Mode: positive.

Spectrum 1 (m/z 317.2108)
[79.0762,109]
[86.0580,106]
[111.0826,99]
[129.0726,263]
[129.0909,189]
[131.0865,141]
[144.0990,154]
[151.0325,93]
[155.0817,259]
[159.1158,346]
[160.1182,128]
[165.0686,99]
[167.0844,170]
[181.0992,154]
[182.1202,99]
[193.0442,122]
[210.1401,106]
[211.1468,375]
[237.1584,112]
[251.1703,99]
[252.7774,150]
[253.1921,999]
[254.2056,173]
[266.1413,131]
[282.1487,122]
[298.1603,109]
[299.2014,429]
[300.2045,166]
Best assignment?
Ion formula C20H29O3+; adduct and structure open. Some main peaks are unassigned, so the spectrum may be mixed. tR 6.2 min.

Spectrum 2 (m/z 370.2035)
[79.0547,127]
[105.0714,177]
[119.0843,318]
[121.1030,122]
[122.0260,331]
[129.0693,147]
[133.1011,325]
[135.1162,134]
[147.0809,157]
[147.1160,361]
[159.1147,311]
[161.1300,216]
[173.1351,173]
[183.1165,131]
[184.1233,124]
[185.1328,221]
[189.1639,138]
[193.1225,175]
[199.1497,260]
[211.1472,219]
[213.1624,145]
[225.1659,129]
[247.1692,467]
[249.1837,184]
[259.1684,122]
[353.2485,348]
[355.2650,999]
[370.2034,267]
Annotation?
Small ions: 135.1162 C10H15+, 133.1011 C10H13+, 129.0693 C10H9+, 79.0547 C6H7+. tR 5.5 min.

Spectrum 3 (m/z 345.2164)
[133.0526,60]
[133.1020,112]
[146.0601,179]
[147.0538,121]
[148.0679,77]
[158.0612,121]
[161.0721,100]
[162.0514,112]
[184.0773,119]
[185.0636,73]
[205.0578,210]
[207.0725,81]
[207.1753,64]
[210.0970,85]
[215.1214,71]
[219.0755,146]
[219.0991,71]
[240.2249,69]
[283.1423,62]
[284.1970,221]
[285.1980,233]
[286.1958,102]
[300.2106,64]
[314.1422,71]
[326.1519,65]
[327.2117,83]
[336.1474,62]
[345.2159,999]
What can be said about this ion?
Ion formula C20H29N2O3+; adduct and structure open. This scan alone may not settle the call. tR 5.7 min.

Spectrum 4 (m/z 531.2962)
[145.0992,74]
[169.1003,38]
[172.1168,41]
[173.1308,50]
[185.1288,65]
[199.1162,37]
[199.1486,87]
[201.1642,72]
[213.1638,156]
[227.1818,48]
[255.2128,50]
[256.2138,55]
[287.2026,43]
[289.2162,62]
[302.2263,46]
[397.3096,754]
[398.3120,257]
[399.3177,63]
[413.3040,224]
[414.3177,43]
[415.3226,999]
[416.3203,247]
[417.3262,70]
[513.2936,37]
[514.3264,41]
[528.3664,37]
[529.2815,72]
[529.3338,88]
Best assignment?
Ion formula C27H47O8S+; adduct and structure open. tR 5.7 min.

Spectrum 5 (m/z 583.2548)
[151.0758,63] <C9H11O2+>
[166.1077,43] <C6H16NO4+>
[167.0642,44]
[171.0983,48]
[195.1121,55] <C10H15N2O2+>
[267.2003,53]
[285.1282,73] <C21H17O+>
[291.1938,48] <C16H25N3O2+•>
[297.1241,314] <C17H17N2O3+>
[298.1188,69] <C16H16N3O3+>
[299.1376,62]
[313.1259,42] <C13H19N3O6+•>
[332.1879,42] <C22H24N2O+•>
[387.1080,43] <C21H15N4O4+>
[397.1922,49] <C26H25N2O2+>
[407.1939,53] <C19H27N4O6+>
[449.2080,43] <C26H29N2O5+>
[465.2338,65]
[509.2163,42] <C30H29N4O4+ (C3H6O2 lost)>
[529.2964,65]
[557.2371,52] <C31H33N4O6+ (C2H2 lost)>
[562.3992,47]
[564.3306,55]
[564.3923,58]
[573.7650,57]
[581.3331,116]
[581.3834,70]
[583.2538,999] <precursor>
Annotation?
Likely formula C33H34N4O6 ([M+H]+, ion C33H35N4O6+). tR 5.7 min.

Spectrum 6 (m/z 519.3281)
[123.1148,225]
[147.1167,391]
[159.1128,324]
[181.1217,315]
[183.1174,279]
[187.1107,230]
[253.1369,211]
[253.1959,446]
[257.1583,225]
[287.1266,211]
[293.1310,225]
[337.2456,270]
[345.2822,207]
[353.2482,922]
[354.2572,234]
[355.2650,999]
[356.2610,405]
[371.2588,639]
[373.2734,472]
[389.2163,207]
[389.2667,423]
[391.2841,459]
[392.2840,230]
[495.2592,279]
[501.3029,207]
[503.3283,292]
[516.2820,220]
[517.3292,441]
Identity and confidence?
Small ions: 159.1128 C7H15N2O2+, 147.1167 C11H15+. tR 6.1 min.

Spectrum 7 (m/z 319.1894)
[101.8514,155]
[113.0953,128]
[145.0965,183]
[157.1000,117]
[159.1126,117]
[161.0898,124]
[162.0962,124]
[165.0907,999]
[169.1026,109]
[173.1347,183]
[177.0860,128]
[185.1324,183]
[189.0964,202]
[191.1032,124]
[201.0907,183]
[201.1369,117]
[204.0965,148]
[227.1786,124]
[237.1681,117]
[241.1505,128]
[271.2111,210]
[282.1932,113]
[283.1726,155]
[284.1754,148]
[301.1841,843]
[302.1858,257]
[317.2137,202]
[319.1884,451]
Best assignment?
Best ion formula, uncertain: C19H27O4+. Some main peaks are unassigned, so the spectrum may be mixed. tR 5.5 min.

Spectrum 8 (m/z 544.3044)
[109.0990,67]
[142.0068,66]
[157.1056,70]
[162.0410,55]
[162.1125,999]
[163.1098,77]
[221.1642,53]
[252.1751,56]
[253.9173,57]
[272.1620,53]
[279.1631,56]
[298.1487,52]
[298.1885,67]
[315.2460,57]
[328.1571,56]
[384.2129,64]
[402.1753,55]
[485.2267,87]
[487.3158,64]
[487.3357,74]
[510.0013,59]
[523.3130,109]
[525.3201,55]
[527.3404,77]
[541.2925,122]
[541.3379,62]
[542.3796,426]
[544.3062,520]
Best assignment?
Small ions: 162.1125 C7H16NO3+, 162.0410 C6H4N5O+. tR 5.9 min.

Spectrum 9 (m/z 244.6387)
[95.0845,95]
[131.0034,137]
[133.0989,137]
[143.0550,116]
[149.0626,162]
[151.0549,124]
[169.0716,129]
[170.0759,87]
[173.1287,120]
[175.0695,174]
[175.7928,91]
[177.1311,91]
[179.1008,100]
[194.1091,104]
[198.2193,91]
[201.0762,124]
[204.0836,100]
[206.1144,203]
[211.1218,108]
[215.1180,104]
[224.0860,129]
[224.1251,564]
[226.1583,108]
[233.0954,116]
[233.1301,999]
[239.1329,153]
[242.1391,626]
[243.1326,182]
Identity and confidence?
Unassigned. tR 5.6 min.

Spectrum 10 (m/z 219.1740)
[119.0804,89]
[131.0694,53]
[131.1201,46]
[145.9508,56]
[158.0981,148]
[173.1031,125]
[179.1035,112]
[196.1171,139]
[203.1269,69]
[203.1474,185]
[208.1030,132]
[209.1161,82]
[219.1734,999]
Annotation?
Best ion formula, uncertain: C15H23O+. This scan alone may not settle the call. tR 6.2 min.

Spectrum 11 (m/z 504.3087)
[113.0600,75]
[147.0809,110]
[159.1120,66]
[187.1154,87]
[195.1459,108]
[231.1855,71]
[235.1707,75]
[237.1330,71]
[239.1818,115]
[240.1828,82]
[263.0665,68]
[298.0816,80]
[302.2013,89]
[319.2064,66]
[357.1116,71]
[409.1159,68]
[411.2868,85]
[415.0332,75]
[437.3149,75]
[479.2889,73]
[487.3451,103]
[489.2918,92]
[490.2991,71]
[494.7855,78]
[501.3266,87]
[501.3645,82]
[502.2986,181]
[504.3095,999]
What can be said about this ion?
Best ion formula, uncertain: C27H47NNaO4S+. Another ion of the same compound would help confirm this. tR 5.9 min.

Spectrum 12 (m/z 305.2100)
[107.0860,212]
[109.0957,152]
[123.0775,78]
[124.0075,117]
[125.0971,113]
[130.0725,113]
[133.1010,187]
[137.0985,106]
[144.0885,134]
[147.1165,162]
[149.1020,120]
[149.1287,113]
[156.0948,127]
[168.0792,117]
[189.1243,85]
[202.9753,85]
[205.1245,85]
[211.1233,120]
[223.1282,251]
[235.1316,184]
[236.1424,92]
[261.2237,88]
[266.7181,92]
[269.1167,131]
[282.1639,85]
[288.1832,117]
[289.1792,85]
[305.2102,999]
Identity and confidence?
Ion formula C19H29O3+; adduct and structure open. This scan alone may not settle the call. tR 5.5 min.

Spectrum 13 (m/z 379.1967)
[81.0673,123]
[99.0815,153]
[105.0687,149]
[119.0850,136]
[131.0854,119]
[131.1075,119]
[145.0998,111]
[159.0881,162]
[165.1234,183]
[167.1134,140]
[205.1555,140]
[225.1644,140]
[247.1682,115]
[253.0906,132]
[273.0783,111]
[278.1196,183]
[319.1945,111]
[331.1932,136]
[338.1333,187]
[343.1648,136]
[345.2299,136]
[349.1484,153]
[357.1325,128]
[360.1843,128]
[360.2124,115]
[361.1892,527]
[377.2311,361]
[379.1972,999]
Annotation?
Mass differences fit CH4S to 331.1932. Small ions: 165.1234 C6H17N2O3+, 131.0854 C10H11+, 119.0850 C9H11+. tR 6.0 min.

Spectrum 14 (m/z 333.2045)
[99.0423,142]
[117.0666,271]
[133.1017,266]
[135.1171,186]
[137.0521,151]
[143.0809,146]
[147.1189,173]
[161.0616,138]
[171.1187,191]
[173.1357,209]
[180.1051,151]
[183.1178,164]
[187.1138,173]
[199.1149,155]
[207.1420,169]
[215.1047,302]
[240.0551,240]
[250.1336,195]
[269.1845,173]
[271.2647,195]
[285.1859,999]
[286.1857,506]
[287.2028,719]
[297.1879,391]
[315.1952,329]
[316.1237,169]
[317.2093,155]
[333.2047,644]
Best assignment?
Best ion formula, uncertain: C20H29O4+. This scan alone may not settle the call. tR 5.9 min.

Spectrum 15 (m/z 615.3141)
[148.0751,113] <C9H10NO+>
[163.0743,97]
[164.0728,94]
[180.1003,201]
[199.0467,73] <C6H7N4O4+>
[202.0836,508] <C10H13NNaO2+>
[203.0896,86]
[214.0863,69] <C13H12NO2+>
[237.1246,84] <C15H18NaO+>
[271.1476,71] <C21H19+>
[281.1269,117] <C15H18N2NaO2+>
[281.1527,128] <C19H21O2+>
[313.1535,999] <C18H21N2O3+>
[314.1556,80]
[315.1635,201] <C11H24N4NaO5+>
[316.1683,105]
[325.1519,485] <C17H22N2NaO3+>
[326.1546,115]
[441.8328,73]
[542.5613,71]
[550.0261,69]
[569.2498,71]
[571.2406,78]
[594.4002,80]
[596.3339,86]
[613.2757,199]
[613.3879,76]
[615.3118,701] <precursor>
Annotation?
Likely formula C33H44N4O6 ([M+Na]+, ion C33H44N4NaO6+). tR 5.8 min.
Candidates for C33H44N4O6 [M+Na]+, with the chance of each: Urobilinogen, CCC1=C(C)C(Cc2[nH]c(Cc3[nH]c(CC4NC(=O)C(C)=C4CC)c(C)c3CCC(=O)O)c(CCC(=O)O)c2C)NC1=O: 49%; something else: 51%

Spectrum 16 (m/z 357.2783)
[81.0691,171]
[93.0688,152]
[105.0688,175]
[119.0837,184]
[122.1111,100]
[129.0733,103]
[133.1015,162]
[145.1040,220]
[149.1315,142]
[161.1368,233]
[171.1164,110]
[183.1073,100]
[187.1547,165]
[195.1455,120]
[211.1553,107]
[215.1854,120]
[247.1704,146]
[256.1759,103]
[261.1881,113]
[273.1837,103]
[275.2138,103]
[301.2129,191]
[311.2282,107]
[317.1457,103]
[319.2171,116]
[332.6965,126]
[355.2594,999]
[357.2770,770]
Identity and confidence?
Best ion formula, uncertain: C24H37O2+. tR 5.8 min.

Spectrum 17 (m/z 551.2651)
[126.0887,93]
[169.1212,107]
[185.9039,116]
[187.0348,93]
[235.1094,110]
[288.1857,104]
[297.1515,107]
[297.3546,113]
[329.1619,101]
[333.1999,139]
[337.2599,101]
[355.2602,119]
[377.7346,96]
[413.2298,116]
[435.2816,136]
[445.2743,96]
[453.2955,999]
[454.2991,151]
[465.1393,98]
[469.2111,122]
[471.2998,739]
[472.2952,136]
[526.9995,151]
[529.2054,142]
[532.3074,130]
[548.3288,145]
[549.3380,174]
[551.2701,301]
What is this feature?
Best ion formula, uncertain: C27H44NaO8S+. tR 5.6 min.

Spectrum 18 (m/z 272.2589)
[82.0663,198]
[93.0691,76] <C7H9+>
[107.9212,61]
[111.1092,80]
[116.0253,76]
[137.1318,76] <C10H17+>
[147.1167,59] <C11H15+>
[154.9436,78]
[181.0617,76]
[183.1650,61]
[186.1787,59]
[189.1249,66]
[195.1160,76]
[213.0804,61]
[223.0503,61]
[228.0939,76]
[229.1585,61]
[250.1137,80]
[252.1302,94]
[252.3025,73]
[253.1673,59]
[253.8101,66]
[254.2064,118]
[254.2477,999] <C16H32NO+ (H2O lost)>
[255.2515,250]
[261.0712,94]
[262.1585,94]
[272.2580,146] <precursor>
What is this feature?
Best ion formula, uncertain: C16H34NO2+. tR 6.0 min.

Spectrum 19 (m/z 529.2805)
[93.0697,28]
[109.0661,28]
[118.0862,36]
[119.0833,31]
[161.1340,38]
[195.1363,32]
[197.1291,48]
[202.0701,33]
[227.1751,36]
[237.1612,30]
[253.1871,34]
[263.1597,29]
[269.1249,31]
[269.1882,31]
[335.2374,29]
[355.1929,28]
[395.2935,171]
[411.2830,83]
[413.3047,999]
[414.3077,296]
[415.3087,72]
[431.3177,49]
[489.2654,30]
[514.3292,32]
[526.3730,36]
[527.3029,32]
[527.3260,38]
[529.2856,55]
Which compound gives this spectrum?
Ion formula C27H45O8S+; adduct and structure open. This scan alone may not settle the call. tR 5.6 min.

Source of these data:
Source: Mus musculus
Mass spectrometer: maXis
Preparation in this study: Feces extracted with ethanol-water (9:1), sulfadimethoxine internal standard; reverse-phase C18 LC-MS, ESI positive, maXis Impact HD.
Run details: antibiotics: none; health: FVB NASH driven HCC, CD8ko; material: feces; genotype: Cd8a knockout; extract: ethanol-water (9:1); strain: FVB; method: reverse phase C18, ESI positive, maXis Impact HD; treatment: high-fat diet; time: 4 months
Project: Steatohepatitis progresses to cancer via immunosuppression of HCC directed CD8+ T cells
